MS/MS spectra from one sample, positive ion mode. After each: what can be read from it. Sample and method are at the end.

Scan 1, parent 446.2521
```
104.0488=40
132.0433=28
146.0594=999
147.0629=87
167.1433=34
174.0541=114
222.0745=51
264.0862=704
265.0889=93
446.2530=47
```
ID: Ranked ion formulas (unconfirmed): C25H36NO6+ 0.55. If C25H36NO6+: assigned ions: 264.0862 C13H14NO5+, 222.0745 C11H12NO4+, 174.0541 C10H8NO2+, 146.0594 C9H8NO+. Retention 13.1 min.

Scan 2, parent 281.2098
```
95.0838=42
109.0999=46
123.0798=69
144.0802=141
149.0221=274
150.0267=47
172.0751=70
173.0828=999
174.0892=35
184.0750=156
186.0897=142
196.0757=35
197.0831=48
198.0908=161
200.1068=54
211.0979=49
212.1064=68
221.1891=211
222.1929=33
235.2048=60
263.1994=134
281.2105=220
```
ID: Mass differences fit H2O to 263.1994, C2H4O2 to 221.1891. Retention 13.0 min.

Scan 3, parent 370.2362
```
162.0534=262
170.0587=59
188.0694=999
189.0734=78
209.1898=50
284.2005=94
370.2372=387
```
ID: Ranked ion formulas (unconfirmed): C23H32NO3+ 0.84; C20H36NO3S+ 0.10. The first would be C23H31NO3 as [M+H]+. If C23H32NO3+: fragment formulas: 284.2005 C19H26NO+, 209.1898 C14H25O+, 188.0694 C11H10NO2+, 170.0587 C11H8NO+, 162.0534 C9H8NO2+. Retention 13.3 min.

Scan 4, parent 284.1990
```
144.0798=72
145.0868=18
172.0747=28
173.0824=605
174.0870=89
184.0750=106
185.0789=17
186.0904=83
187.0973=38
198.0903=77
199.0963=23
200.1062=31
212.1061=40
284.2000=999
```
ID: [M+H]+ of C19H25NO; best candidate, uncertain: 3-methyl-2-[(E)-non-2-enyl]-1H-quinolin-4-one, CCCCCCC=CCc1[nH]c2ccccc2c(=O)c1C. Retention 13.4 min.
Peaks:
- 144.0798 = C10H10N+ loss of C9H16O
- 172.0747 = C11H10NO+ loss of C8H16
- 173.0824 = C11H11NO+•
- 184.0750 = C12H10NO+ loss of C7H16
- 186.0904 = C12H12NO+ loss of C7H14
- 198.0903 = C13H12NO+ loss of C6H14
- 200.1062 = C13H14NO+ loss of C6H12
- 212.1061 = C14H14NO+ loss of C5H12
- 284.2000 = precursor
Candidates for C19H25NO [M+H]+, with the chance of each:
- 3-methyl-2-[(E)-non-2-enyl]-1H-quinolin-4-one, CCCCCCC=CCc1[nH]c2ccccc2c(=O)c1C (0.62)
- 2-methyl-3-[(Z)-non-2-enyl]-1H-quinolin-4-one, CCCCCCC=CCc1c(C)[nH]c2ccccc2c1=O (0.06)
- something else (0.32)

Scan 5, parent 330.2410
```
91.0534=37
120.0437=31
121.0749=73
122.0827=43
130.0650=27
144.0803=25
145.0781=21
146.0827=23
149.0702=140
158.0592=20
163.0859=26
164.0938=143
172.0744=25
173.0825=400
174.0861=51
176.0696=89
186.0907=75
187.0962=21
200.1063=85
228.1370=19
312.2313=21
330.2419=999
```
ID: Ion formula probably C21H32NO2+. Retention 13.1 min.
Peaks:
- 91.0534 = C7H7+
- 120.0437 = C7H6NO+
- 130.0650 = C9H8N+
- 144.0803 = C10H10N+ loss of C11H22O2
- 158.0592 = C10H8NO+ loss of C11H24O
- 172.0744 = C11H10NO+ loss of C10H22O
- 173.0825 = C11H11NO+•
- 176.0696 = C10H10NO2+ loss of C11H22
- 186.0907 = C12H12NO+ loss of C9H20O
- 200.1063 = C13H14NO+ loss of C8H18O
- 228.1370 = C15H18NO+ loss of C6H14O
- 312.2313 = C21H30NO+ loss of H2O
- 330.2419 = precursor
Candidates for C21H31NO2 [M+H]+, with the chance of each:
- 1-hydroxy-3-methyl-2-undecylquinolin-4-one, CCCCCCCCCCCc1c(C)c(=O)c2ccccc2n1O (0.17)
- 1-hydroxy-2-methyl-3-undecylquinolin-4-one, CCCCCCCCCCCc1c(C)n(O)c2ccccc2c1=O (0.07)
- 2-dodecyl-1-hydroxyquinolin-4-one, CCCCCCCCCCCCc1cc(=O)c2ccccc2n1O (0.05)
- something else (0.71)

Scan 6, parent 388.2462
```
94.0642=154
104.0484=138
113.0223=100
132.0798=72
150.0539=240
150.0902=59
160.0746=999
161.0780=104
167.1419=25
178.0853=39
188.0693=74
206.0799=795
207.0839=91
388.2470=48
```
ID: Ion formula probably C23H34NO4+. Another ion of the same compound would help confirm this. Retention 13.9 min.
Peaks:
- 94.0642 = C6H8N+
- 104.0484 = C7H6N+
- 113.0223 = C5H5O3+
- 132.0798 = C9H10N+
- 150.0539 = C8H8NO2+
- 150.0902 = C9H12NO+
- 160.0746 = C10H10NO+
- 188.0693 = C11H10NO2+
- 206.0799 = C11H12NO3+ loss of C12H22O
- 388.2470 = precursor

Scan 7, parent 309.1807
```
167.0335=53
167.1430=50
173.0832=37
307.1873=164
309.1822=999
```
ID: Ion formula probably C19H26NaO2+. Another ion of the same compound would help confirm this. Retention 13.8 min.

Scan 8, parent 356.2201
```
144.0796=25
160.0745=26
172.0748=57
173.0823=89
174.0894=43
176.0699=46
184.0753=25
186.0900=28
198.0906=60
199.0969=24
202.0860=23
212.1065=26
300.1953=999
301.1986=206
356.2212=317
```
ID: Ion formula probably C22H30NO3+. Class: Quinolines and derivatives. Retention 13.2 min.
Peaks:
- 172.0748 = C11H10NO+ loss of C11H20O2
- 174.0894 = C11H12NO+ loss of C11H18O2
- 176.0699 = C10H10NO2+ loss of C12H20O
- 198.0906 = C13H12NO+ loss of C9H18O2
- 300.1953 = C19H26NO2+ loss of C3H4O
- 356.2212 = precursor

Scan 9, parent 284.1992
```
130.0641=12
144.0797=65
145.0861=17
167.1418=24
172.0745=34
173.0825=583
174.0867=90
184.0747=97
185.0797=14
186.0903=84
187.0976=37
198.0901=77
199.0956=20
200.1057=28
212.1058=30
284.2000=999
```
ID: [M+H]+ of C19H25NO; best candidate, uncertain: 3-methyl-2-[(E)-non-2-enyl]-1H-quinolin-4-one, CCCCCCC=CCc1[nH]c2ccccc2c(=O)c1C. Retention 12.9 min.
Peaks:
- 144.0797 = C10H10N+ loss of C9H16O
- 167.1418 = C11H19O+ loss of C8H7N
- 172.0745 = C11H10NO+ loss of C8H16
- 173.0825 = C11H11NO+•
- 184.0747 = C12H10NO+ loss of C7H16
- 186.0903 = C12H12NO+ loss of C7H14
- 198.0901 = C13H12NO+ loss of C6H14
- 200.1057 = C13H14NO+ loss of C6H12
- 212.1058 = C14H14NO+ loss of C5H12
- 284.2000 = precursor
Candidates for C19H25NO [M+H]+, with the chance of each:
- 3-methyl-2-[(E)-non-2-enyl]-1H-quinolin-4-one, CCCCCCC=CCc1[nH]c2ccccc2c(=O)c1C (0.62)
- 2-methyl-3-[(Z)-non-2-enyl]-1H-quinolin-4-one, CCCCCCC=CCc1c(C)[nH]c2ccccc2c1=O (0.06)
- something else (0.32)

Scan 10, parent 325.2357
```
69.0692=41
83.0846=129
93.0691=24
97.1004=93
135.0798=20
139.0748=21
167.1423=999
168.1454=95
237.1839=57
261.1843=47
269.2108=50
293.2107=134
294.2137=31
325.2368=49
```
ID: Ion formula probably C19H33O4+. The call may need more than this one scan. Retention 13.6 min.
Peaks:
- 69.0692 = C5H9+
- 83.0846 = C6H11+
- 97.1004 = C7H13+
- 167.1423 = C11H19O+ loss of C8H14O3
- 237.1839 = C15H25O2+ loss of C4H8O2
- 261.1843 = C17H25O2+ loss of C2H8O2
- 269.2108 = C16H29O3+ loss of C3H4O
- 293.2107 = C18H29O3+ loss of CH4O
- 325.2368 = precursor

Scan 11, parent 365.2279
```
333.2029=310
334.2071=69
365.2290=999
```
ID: C19H34NaO5+; most likely C19H34O5 as [M+Na]+. No structure assigned. Retention 13.6 min.
Peaks:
- 333.2029 = C18H30NaO4+ loss of CH4O
- 365.2290 = precursor

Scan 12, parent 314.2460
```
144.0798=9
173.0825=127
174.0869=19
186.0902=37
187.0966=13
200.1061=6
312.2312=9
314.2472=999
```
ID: Tentatively 3-methyl-2-undecyl-1H-quinolin-4-one, CCCCCCCCCCCc1[nH]c2ccccc2c(=O)c1C or a related isomer (C21H31NO, [M+H]+). Class: Quinolines and derivatives. Retention 13.2 min.
Peaks:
- 144.0798 = C10H10N+ loss of C11H22O
- 173.0825 = C11H11NO+•
- 186.0902 = C12H12NO+ loss of C9H20
- 187.0966 = C12H13NO+•
- 200.1061 = C13H14NO+ loss of C8H18
- 314.2472 = precursor
Candidates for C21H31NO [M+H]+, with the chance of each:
- 3-methyl-2-undecyl-1H-quinolin-4-one, CCCCCCCCCCCc1[nH]c2ccccc2c(=O)c1C (0.60)
- 1-methyl-2-undecylquinolin-4-one, CCCCCCCCCCCc1cc(=O)c2ccccc2n1C (0.12)
- something else (0.28)

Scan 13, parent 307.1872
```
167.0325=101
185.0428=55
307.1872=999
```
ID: Ion formula probably C18H27O4+. Retention 13.0 min.
Peaks:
- 167.0325 = C8H7O4+ loss of C10H20
- 307.1872 = precursor
Candidates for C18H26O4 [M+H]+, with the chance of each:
- Iso-malleicyprol, CCCCCCCC=C(C)C(=O)c1cc(C2(O)CC2)oc1O (0.08)
- 1-(2-hydroxy-5-propanoylfuran-3-yl)-2-methyldec-2-en-1-one, CCCCCCCC=C(C)C(=O)c1cc(C(=O)CC)oc1O (0.08)
- something else (0.84)

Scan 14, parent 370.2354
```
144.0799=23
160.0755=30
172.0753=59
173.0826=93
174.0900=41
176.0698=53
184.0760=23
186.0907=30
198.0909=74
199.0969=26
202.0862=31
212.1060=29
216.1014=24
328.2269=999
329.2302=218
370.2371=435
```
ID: Ion formula probably C23H32NO3+. Retention 14.0 min.
Peaks:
- 172.0753 = C11H10NO+ loss of C12H22O2
- 174.0900 = C11H12NO+ loss of C12H20O2
- 176.0698 = C10H10NO2+ loss of C13H22O
- 198.0909 = C13H12NO+ loss of C10H20O2
- 328.2269 = C21H30NO2+ loss of C2H2O
- 370.2371 = precursor

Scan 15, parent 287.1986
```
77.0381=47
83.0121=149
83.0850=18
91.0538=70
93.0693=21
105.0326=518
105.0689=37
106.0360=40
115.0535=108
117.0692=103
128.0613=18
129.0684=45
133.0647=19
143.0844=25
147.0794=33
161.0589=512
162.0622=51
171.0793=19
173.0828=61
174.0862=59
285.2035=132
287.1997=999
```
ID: C19H27O2+; most likely C19H26O2 as [M+H]+. No structure assigned. Retention 14.3 min.
Peaks:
- 77.0381 = C6H5+
- 83.0121 = C4H3O2+
- 91.0538 = C7H7+ loss of C12H20O2
- 105.0326 = C7H5O+ loss of C12H22O
- 105.0689 = C8H9+ loss of C11H18O2
- 115.0535 = C9H7+ loss of C10H20O2
- 117.0692 = C9H9+ loss of C10H18O2
- 129.0684 = C10H9+ loss of C9H18O2
- 143.0844 = C11H11+ loss of C8H16O2
- 147.0794 = C10H11O+ loss of C9H16O
- 161.0589 = C10H9O2+ loss of C9H18
- 287.1997 = precursor

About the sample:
Species: Burkholderia
Instrument: impact
Sample: medium: LB; time: 48 h; extract: ethyl acetate; strain: Burkholderia thailandensis E264
Project: Burkholderia trimethoprim LB
Accession: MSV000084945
